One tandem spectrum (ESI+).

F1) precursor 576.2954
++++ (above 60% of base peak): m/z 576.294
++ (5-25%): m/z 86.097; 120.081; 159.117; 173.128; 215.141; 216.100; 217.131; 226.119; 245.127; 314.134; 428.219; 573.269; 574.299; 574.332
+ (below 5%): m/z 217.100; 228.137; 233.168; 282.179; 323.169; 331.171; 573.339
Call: Small ions: 159.117 C12H15+, 120.081 C8H10N+, 86.097 C5H12N+. Retention time: 2.8 min.

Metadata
Source: Mus musculus
Instrument: maXis
Method: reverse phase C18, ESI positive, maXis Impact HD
Health: NASH, obesity, no IgA
Genotype: Iga knockout
Strain: C57Bl/6
Material: feces
Time: 6 months
Antibiotics: none
Treatment: high-fat diet
Extract: ethanol-water (9:1)
Project: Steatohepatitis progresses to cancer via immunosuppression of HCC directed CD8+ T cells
